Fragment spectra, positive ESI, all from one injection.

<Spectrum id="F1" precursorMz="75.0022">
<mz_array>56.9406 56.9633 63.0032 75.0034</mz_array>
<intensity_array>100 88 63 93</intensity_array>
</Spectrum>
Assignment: Reads as inorganic or metal-containing ion. Eluted at 24.4 min.

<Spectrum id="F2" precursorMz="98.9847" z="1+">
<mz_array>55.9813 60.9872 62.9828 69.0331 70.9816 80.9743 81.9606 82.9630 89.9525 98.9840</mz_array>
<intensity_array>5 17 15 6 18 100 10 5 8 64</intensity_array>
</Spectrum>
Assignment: Reads as inorganic or metal-containing ion. Eluted at 24.4 min.

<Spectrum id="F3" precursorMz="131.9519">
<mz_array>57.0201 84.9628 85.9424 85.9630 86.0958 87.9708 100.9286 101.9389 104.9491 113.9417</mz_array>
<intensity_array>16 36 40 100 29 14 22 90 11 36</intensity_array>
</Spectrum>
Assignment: Reads as inorganic or metal-containing ion. Eluted at 24.5 min.

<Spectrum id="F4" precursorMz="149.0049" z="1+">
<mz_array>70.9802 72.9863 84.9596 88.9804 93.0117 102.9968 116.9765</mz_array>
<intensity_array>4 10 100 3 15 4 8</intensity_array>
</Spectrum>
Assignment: Reads as inorganic or metal-containing ion. Eluted at 24.6 min.

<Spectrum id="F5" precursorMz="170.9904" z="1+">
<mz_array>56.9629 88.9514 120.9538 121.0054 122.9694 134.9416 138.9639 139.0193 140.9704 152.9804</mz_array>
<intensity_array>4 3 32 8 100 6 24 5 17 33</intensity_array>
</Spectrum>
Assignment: Reads as inorganic or metal-containing ion. Eluted at 24.6 min.

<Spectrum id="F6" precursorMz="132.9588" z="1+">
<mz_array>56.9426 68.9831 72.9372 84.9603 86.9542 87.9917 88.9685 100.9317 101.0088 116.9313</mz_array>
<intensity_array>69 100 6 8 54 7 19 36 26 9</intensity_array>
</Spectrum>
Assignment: Reads as inorganic or metal-containing ion. Eluted at 24.6 min.

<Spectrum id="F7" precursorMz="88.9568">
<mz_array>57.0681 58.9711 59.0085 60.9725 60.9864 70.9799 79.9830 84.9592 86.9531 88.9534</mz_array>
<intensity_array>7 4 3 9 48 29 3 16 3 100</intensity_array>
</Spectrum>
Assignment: Reads as inorganic or metal-containing ion. Eluted at 24.7 min.

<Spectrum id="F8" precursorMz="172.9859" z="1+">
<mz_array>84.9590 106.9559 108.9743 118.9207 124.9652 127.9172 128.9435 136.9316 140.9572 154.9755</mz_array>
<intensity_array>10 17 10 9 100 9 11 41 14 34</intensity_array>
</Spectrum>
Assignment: Reads as inorganic or metal-containing ion. Eluted at 24.7 min.

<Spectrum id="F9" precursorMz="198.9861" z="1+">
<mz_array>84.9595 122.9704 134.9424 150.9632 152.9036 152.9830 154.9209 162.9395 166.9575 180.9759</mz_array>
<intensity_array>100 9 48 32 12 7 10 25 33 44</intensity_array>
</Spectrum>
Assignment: Reads as inorganic or metal-containing ion. Eluted at 24.7 min.

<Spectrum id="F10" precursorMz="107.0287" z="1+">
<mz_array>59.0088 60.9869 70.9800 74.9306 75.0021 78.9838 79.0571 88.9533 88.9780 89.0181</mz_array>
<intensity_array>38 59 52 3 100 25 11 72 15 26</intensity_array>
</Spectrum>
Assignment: Mass differences fit H2O to 89.0181, CH4O to 75.0021, C2H6O to 60.9869. Eluted at 24.7 min.

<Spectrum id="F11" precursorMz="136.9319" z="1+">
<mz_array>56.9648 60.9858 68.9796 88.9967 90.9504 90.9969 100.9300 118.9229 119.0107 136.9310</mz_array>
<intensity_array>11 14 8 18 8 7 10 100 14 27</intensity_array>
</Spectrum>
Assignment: Reads as inorganic or metal-containing ion. Eluted at 24.8 min.

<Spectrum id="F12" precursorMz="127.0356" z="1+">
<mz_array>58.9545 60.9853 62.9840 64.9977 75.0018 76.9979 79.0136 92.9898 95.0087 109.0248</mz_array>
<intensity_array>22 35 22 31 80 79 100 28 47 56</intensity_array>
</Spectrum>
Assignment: Likely magnesium adduct ion: MgC3H7N2O2+. Eluted at 24.8 min.

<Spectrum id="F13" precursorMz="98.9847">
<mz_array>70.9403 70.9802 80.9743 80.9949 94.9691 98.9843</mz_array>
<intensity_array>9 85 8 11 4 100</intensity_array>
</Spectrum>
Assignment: Reads as inorganic or metal-containing ion. Eluted at 24.9 min.

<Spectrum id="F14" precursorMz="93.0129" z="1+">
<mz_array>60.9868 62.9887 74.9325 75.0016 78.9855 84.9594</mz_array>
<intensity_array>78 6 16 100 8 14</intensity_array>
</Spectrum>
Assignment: Mass differences fit H2O to 75.0016, CH4O to 60.9868. Eluted at 24.9 min.

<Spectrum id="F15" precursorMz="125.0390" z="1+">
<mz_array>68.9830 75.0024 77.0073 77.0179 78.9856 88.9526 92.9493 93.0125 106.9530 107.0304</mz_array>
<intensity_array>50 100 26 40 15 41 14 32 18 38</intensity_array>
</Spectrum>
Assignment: Likely aluminium adduct ion: AlC2H10O4+. Eluted at 25.0 min.

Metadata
Organism: Mus musculus
Mass spectrometer: 6545 Q-TOF LC/MS
Study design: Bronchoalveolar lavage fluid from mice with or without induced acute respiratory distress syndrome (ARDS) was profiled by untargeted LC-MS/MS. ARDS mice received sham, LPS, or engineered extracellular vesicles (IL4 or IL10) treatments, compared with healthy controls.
Latitude and longitude as deposited: 40.00 N, 83.02 W
Material: bronchoalveolar lavage fluid
Extract: chloroform-methanol-water (1:3:1)
Health: ARDS
Treatment: ARDS, LPS
Title: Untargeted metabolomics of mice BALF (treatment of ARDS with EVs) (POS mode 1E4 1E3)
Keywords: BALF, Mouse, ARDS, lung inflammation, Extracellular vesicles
